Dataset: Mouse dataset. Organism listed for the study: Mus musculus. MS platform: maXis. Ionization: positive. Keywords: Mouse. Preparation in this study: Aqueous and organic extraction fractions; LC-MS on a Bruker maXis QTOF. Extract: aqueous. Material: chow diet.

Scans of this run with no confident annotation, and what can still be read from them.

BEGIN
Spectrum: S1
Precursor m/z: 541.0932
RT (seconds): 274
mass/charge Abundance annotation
293.0414 1.000
541.0926 0.417 C24H22NaO13+ (precursor)
271.0593 0.349 C15H11O5+
294.0441 0.229
272.0635 0.190 C13H13NaO5+•
455.0899 0.145 C21H20NaO10+
497.1082 0.112
269.0831 0.094
345.0244 0.080 C16H9O9+
201.1228 0.069
END
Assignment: [M+Na]+ of C24H22O13; probably Malonylgenistin, O=C(O)CC(=O)OCC1OC(Oc2cc(O)c3c(=O)c(-c4ccc(O)cc4)coc3c2)C(O)C(O)C1O or a near isomer.
Possible structures for C24H22O13 [M+Na]+ (probability): Malonylgenistin, O=C(O)CC(=O)OCC1OC(Oc2cc(O)c3c(=O)c(-c4ccc(O)cc4)coc3c2)C(O)C(O)C1O: 0.22 | O=C(O)CC(=O)OCC1OC(Oc2cc(O)c3c(=O)cc(-c4ccc(O)cc4)oc3c2)C(O)C(O)C1O: 0.16 | not listed: 0.62

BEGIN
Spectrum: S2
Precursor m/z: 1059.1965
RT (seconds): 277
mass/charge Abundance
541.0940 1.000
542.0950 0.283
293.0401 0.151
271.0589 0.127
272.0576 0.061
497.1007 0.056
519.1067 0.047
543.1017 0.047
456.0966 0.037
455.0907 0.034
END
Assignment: Ion formula C48H44NaO26+; adduct and structure open. Much of the strong signal is not assigned to this ion.

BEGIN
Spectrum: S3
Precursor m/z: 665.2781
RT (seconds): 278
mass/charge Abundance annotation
615.2430 1.000 C33H35N4O8+
474.1643 0.750 C26H24N3O6+
475.1698 0.667
313.1167 0.491 C17H17N2O4+
303.1324 0.432 C16H19N2O4+
616.2451 0.373
345.1432 0.307 C18H21N2O5+
140.0702 0.273 C7H10NO2+
476.1758 0.272
204.0649 0.253 C11H10NO3+
END
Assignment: Best ion formula, uncertain: C34H41N4O10+.

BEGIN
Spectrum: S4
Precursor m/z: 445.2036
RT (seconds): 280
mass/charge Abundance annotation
445.2034 1.000 C19H34NaO10+ (precursor)
333.0780 0.525 C11H18NaO10+
285.0750 0.152
334.0833 0.064
335.0922 0.062 C11H20NaO10+
313.1654 0.056 C16H25O6+
275.0692 0.042
283.0581 0.028
269.0788 0.027
286.0746 0.026
END
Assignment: Ion C19H34NaO10+, likely [M+Na]+ of C19H34O10; structure open. This scan alone may not settle the call.
Possible structures for C19H34O10 [M+Na]+ (probability): 1-Octen-3-yl primeveroside, C=CC(CCCCC)OC1OC(COC2OCC(O)C(O)C2O)C(O)C(O)C1O: 0.26 | not listed: 0.74

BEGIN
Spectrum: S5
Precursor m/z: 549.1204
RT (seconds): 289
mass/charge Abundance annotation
301.0707 1.000 C16H13O6+
299.0548 0.287 C16H11O6+
302.0731 0.226
177.0511 0.057
286.0453 0.043
300.0571 0.042
241.0471 0.036
387.1454 0.031
303.0792 0.029
255.0639 0.029
END
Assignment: Best ion formula, uncertain: C25H25O14+.
Possible structures for C25H24O14 [M+H]+ (probability): Chrysoeriol 7-O-(6''-malonyl-glucoside), COc1cc(-c2cc(=O)c3c(O)cc(OC4OC(COC(=O)CC(=O)O)C(O)C(O)C4O)cc3o2)ccc1O: 0.14 | COc1c(OC2OC(COC(=O)CC(=O)O)C(O)C(O)C2O)cc2occ(-c3ccc(O)cc3)c(=O)c2c1O: 0.10 | COc1c(OC2OC(COC(=O)CC(=O)O)C(O)C(O)C2O)cc2oc(-c3ccc(O)cc3)cc(=O)c2c1O: 0.09 | not listed: 0.67

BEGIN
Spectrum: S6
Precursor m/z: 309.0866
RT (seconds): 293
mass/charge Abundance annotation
263.0811 1.000 C16H11N2O2+
206.0834 0.221 C14H10N2+•
264.0848 0.184
207.0898 0.106 C14H11N2+
205.0766 0.103 C14H9N2+
281.0929 0.098 C16H13N2O3+
235.0851 0.074 C15H11N2O+
180.0801 0.060 C13H10N+
234.0793 0.053
221.0694 0.042 C14H9N2O+
END
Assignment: [M+H]+ of C17H12N2O4, probably Flazin, O=C(O)c1cc2c([nH]c3ccccc32)c(-c2ccc(CO)o2)n1. Class: Harmala alkaloids.
Possible structures for C17H12N2O4 [M+H]+ (probability): Flazin, O=C(O)c1cc2c([nH]c3ccccc32)c(-c2ccc(CO)o2)n1: 0.81 | not listed: 0.19

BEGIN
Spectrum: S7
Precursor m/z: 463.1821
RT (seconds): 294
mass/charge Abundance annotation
463.1820 1.000 C24H28N2NaO6+ (precursor)
177.0544 0.198 C10H9O3+ feruloyl acylium
146.0608 0.150
301.0699 0.147 C16H13O6+
129.1014 0.127 C6H13N2O+
167.0703 0.122 C9H11O3+
133.0333 0.120
448.1563 0.107 C23H25N2NaO6+•
120.0775 0.106 C6H11NNa+
173.0497 0.106
END
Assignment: [M+Na]+ of C24H28N2O6, probably Diferuloyl putrescine, COc1cc(C=CC(=O)NCCCCNC(=O)C=Cc2ccc(O)c(OC)c2)ccc1O. Another ion of the same compound would help confirm this.

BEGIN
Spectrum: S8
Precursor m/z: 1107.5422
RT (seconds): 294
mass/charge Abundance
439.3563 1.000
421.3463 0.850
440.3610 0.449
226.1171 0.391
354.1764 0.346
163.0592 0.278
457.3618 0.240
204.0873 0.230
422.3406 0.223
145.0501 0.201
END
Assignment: Not annotated.

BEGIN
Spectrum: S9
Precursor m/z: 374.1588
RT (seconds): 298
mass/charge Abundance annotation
145.0271 1.000 C9H5O2+
177.0537 0.980 C10H9O3+
149.0595 0.227 C9H9O2+
117.0296 0.186
181.0858 0.135 C10H13O3+
147.0421 0.124
133.0297 0.120
134.0339 0.105
207.0640 0.105 C11H11O4+
175.0410 0.101
END
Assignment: [M+H]+ of C20H23NO6; best candidate, uncertain: COc1cc(C=CC(=O)NCCc2cc(OC)c(O)c(OC)c2)ccc1O.
Possible structures for C20H23NO6 [M+H]+ (probability): COc1cc(C=CC(=O)NCCc2cc(OC)c(O)c(OC)c2)ccc1O: 0.63 | not listed: 0.37

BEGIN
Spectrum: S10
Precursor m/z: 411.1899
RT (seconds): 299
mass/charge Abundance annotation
177.0541 1.000 C10H9O3+ feruloyl acylium
145.0282 0.534 C9H5O2+
147.0430 0.428 C9H7O2+ coumaroyl acylium
178.0569 0.160
235.1420 0.121 C13H19N2O2+ from *NCCCCNC(=O)C=Cc1ccc(O)cc1
265.1535 0.118 C14H21N2O3+
117.0340 0.096 C8H5O+
149.0579 0.056 C9H9O2+
146.0320 0.054
148.0466 0.050
END
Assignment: [M+H]+ of C23H26N2O5, probably COc1cc(C=CC(=O)NCCCCNC(=O)C=Cc2ccc(O)cc2)ccc1O.
Possible structures for C23H26N2O5 [M+H]+ (probability): COc1cc(C=CC(=O)NCCCCNC(=O)C=Cc2ccc(O)cc2)ccc1O: 0.72 | Coumaroyl feruloylputrescine, COc1cc(C=CC(=O)N(CCCCN)C(=O)C=Cc2ccc(O)cc2)ccc1O: 0.04 | not listed: 0.24

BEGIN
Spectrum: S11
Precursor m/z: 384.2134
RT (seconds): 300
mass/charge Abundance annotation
184.0729 1.000 C5H15NO4P+
201.1469 0.143 C11H21O3+
104.1059 0.127 C5H14NO+
125.0003 0.117 C2H6O4P+
185.0751 0.073
147.0408 0.056
151.0383 0.056 C8H7O3+
267.1049 0.054
252.0170 0.053
341.1365 0.052
END
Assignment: Likely the lipid LPC 8:0 (C16H34NO7P, [M+H]+).

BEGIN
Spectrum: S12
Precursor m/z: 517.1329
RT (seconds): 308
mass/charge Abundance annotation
269.0798 1.000 C16H13O4+
270.0836 0.198
285.0746 0.138 C16H13O5+
271.0601 0.077 C15H11O5+
286.0786 0.050
254.0592 0.035
377.1928 0.027
107.0485 0.027
271.0860 0.025
211.0738 0.023
END
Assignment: Tentatively 6'-Malonyl Ononin, COc1ccc(-c2coc3cc(OC4OC(COC(=O)CC(=O)O)C(O)C(O)C4O)ccc3c2=O)cc1 or a related isomer (C25H24O12, [M+H]+).
Possible structures for C25H24O12 [M+H]+ (probability): 6'-Malonyl Ononin, COc1ccc(-c2coc3cc(OC4OC(COC(=O)CC(=O)O)C(O)C(O)C4O)ccc3c2=O)cc1: 0.53 | not listed: 0.47

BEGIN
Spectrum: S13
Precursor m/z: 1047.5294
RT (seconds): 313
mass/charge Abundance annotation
354.1738 1.000
226.1190 0.655 C12H18O4+•
253.1969 0.459
269.0818 0.429 C16H13O4+
482.2302 0.258
198.1241 0.242
610.2993 0.229
147.0641 0.223 C6H11O4+
115.0877 0.206
120.0780 0.205
END
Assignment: Best ion formula, uncertain: C51H83O22+. Class: Steroids and steroid derivatives.

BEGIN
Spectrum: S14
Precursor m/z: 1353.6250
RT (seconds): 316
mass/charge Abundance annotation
247.0804 1.000 C10H15O7+
229.0710 0.217 C10H13O6+
187.0598 0.192 C8H11O5+
127.0371 0.129
457.3645 0.127 C30H49O3+
439.3538 0.125 C30H47O2+
354.1784 0.123
248.0854 0.121
421.3448 0.114 C30H45O+
274.0934 0.111
END
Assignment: Ion C63H101O31+, likely [M+H]+ of C63H100O31; structure open.
Possible structures for C63H100O31 [M+H]+ (probability): CC(=O)OCC1OC(OC2C(O)COC(OC3C(O)C(C)(C)CC4C5=CCC6C7(C)CCC(OC8OC(C(=O)O)C(O)C(O)C8OC8OC(CO)C(O)C(O)C8OC8OC(CO)C(O)C(O)C8O)C(C)(CO)C7CCC6(C)C5(C)CCC43C)C2O)C(O)C(OC(C)=O)C1O (in silico): 0.10 | CC(=O)OCC1OC(OC2C(O)COC(OC3C(O)C(C)(C)CC4C5=CCC6C7(C)CCC(OC8OC(C(=O)O)C(O)C(O)C8OC8OC(CO)C(O)C(O)C8OC8OC(CO)C(O)C(O)C8O)C(C)(CO)C7CCC6(C)C5(C)CCC43C)C2O)C(O)C(O)C1OC(C)=O (in silico): 0.06 | not listed: 0.84

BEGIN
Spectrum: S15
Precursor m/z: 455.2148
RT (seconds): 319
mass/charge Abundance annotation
177.0546 1.000 C10H9O3+
279.1667 0.295
145.0267 0.270 C9H5O2+
178.0564 0.261
149.0594 0.082 C9H9O2+
117.0326 0.073 C8H5O+
146.0321 0.070
280.1706 0.061
262.1353 0.057
179.0603 0.056
END
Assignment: Ion C25H31N2O6+, likely [M+H]+ of C25H30N2O6; structure open. This scan alone may not settle the call.

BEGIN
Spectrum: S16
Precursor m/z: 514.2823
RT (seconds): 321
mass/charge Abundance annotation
269.0805 1.000 C16H13O4+
317.2282 0.292 C21H33S+
335.2398 0.252
353.2497 0.252
145.1021 0.234
478.2633 0.212 C26H40NO5S+
270.0817 0.208
169.0991 0.198
307.2376 0.198
177.0551 0.190 C10H9O3+
END
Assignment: Best ion formula, uncertain: C26H44NO7S+. Class: Steroids and steroid derivatives.
Possible structures for C26H43NO7S [M+H]+ (probability): 7-oxo-taurodeoxycholate, CC(CCC(=O)NCCS(=O)(=O)O)C1CCC2C3C(=O)CC4CC(O)CCC4(C)C3CC(O)C12C: 0.32 | CC(CCC(=O)NCCS(=O)(=O)O)C1CCC23C4C(CC(O)C12C)C1(C)CCC(O)CC1CC43O: 0.03 | not listed: 0.65

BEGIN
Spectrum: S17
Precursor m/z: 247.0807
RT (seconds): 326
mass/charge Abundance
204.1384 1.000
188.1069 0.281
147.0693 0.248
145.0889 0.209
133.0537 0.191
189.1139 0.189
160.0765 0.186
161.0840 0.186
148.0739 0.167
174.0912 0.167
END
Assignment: Not annotated.

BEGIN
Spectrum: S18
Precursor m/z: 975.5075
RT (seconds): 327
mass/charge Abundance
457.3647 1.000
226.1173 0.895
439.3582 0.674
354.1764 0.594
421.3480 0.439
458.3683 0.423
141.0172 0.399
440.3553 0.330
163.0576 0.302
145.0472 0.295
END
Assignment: Unknown.

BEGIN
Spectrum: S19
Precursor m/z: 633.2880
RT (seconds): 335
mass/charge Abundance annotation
339.1331 1.000 C19H19N2O4+
337.1195 0.913
338.1249 0.791
371.1551 0.646 C15H23N4O7+
478.1953 0.600 C26H28N3O6+
601.2630 0.566 C33H37N4O7+
460.1829 0.537 C26H26N3O5+
369.1412 0.417
340.1378 0.391
542.2274 0.350 C31H32N3O6+
END
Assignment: [M+H]+ of C34H40N4O8; best candidate, uncertain: C=CC1=C(C)C(Cc2[nH]c(C3c4[nH]c(CC5NC(=O)C(C)=C5CCO)c(C)c4C(=O)C3C(=O)OC)c(CCC(=O)O)c2C)NC1=O. Class: Tetrapyrroles and derivatives.
Possible structures for C34H40N4O8 [M+H]+ (probability): C=CC1=C(C)C(Cc2[nH]c(C3c4[nH]c(CC5NC(=O)C(C)=C5CCO)c(C)c4C(=O)C3C(=O)OC)c(CCC(=O)O)c2C)NC1=O: 0.60 | not listed: 0.40

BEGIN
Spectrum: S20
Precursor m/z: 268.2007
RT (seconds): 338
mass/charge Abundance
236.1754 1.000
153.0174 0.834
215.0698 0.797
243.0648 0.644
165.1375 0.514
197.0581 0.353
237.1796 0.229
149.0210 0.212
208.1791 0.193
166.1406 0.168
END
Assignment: Losses from the precursor: CH4O to 236.1754, C2H4O2 to 208.1791.

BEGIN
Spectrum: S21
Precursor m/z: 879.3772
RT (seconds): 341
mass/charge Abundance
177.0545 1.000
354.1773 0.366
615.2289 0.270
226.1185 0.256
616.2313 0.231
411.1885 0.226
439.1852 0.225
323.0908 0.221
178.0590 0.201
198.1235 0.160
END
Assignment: Not annotated.

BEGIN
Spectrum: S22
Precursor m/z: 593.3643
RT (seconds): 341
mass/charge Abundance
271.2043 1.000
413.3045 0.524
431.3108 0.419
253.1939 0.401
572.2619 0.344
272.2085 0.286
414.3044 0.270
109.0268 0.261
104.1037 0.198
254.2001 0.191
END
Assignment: Ion formula C33H53O9+; adduct and structure open. This scan alone may not settle the call. Much of the strong signal is not assigned to this ion.

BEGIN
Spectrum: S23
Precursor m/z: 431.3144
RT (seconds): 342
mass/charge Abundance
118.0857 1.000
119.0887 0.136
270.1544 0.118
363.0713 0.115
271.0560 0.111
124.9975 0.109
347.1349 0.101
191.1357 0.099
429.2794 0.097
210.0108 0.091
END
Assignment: Best ion formula, uncertain: C27H43O4+. This scan alone may not settle the call. Much of the strong signal is not assigned to this ion.

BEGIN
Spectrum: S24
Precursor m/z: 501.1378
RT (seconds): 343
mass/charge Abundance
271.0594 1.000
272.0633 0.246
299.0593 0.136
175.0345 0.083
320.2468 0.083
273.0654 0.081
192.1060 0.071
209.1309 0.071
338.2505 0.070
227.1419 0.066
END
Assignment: Tentative formulas, best first: C22H27N2NaO8P+ (72% of fragment height).

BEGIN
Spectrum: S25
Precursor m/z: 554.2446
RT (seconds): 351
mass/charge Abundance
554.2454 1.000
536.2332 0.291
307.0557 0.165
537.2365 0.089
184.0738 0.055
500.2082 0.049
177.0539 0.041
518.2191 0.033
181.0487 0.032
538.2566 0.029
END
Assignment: Losses from the precursor: H2O to 536.2332.

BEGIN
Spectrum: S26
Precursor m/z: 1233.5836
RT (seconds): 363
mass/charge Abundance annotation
289.0904 1.000 C12H17O8+
229.0708 0.560 C10H13O6+
169.0499 0.314 C8H9O4+
290.0950 0.261
127.0379 0.243 C6H7O3+
226.1170 0.199
257.1213 0.162 C9H21O8+
457.3631 0.150 C30H49O3+
439.3565 0.149 C30H47O2+
421.3463 0.147 C30H45O+
END
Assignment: Ion C59H93O27+, likely [M+H]+ of C59H92O27; structure open. Class: Organooxygen compounds.
Possible structures for C59H92O27 [M+H]+ (probability): CC(=O)OCC1OC(OC2C(O)COC(OC3C(O)C(C)(C)CC4C5=CCC6C7(C)CCC(OC8OC(C(=O)O)C(O)C(O)C8OC8OC(CO)C(O)C(O)C8O)C(C)(CO)C7CCC6(C)C5(C)CCC43C)C2O)C(O)C(OC(C)=O)C1OC(C)=O (in silico): 0.12 | CC(=O)OCC1OC(OC2C(O)COC(OC3C(O)C(C)(C)CC4C5=CCC6C7(C)CCC(OC8OC(C(=O)O)C(O)C(O)C8OC8OC(CO)C(O)C(O)C8O)C(C)(CO)C7CCC6(C)C5(C)CCC43C)C2O)C(OC(C)=O)C(OC(C)=O)C1O (in silico): 0.05 | not listed: 0.83

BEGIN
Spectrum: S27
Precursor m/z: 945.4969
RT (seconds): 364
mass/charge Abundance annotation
421.3450 1.000 C30H45O+
439.3564 0.729 C30H47O2+
457.3661 0.693 C30H49O3+
141.0196 0.554
440.3569 0.329
422.3495 0.312
203.1794 0.307 C15H23+
163.0595 0.272 C6H11O5+
149.1354 0.267
458.3694 0.265
END
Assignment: Best ion formula, uncertain: C47H77O19+.
Possible structures for C47H76O19 [M+H]+ (probability): Kudzusaponin SA2, CC1(C)CC2C3=CCC4C5(C)CCC(OC6OC(C(=O)O)C(O)C(O)C6OC6OC(CO)C(O)C(O)C6O)C(C)(CO)C5CCC4(C)C3(C)CCC2(C)C(OC2OCC(O)C(O)C2O)C1O: 0.33 | CC1(C)CC2C3=CCC4C5(C)CCC(OC6OC(C(=O)O)C(O)C(O)C6OC6OC(CO)C(O)C(O)C6O)C(C)(CO)C5CCC4(C)C3(C)CCC2(C)C(O)C1OC1OCC(O)C(O)C1O: 0.04 | CC1(C)CC2C3=CCC4C5(C)CCC(OC6OC(C(=O)O)C(O)C(O)C6O)C(C)(CO)C5CCC4(C)C3(C)CCC2(C)C(OC2OCC(O)C(OC3OC(CO)C(O)C(O)C3O)C2O)C1O: 0.03 | not listed: 0.60

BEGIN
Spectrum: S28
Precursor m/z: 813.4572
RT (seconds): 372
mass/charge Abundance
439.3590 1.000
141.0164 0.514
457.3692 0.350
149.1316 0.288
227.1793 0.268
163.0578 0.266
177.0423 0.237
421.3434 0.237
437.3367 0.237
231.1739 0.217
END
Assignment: Best ion formula, uncertain: C42H69O15+. The call may need more than this one scan.

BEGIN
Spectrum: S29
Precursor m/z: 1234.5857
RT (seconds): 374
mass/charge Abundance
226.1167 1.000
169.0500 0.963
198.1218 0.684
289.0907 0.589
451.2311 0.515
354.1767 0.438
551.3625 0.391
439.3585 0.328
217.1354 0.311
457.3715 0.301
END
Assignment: Unassigned.

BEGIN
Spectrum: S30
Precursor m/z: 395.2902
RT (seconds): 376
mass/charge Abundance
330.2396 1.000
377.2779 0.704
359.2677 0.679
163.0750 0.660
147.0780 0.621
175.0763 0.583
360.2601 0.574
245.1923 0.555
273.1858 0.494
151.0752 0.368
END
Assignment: Losses from the precursor: H2O to 377.2779, 2 H2O to 359.2677.
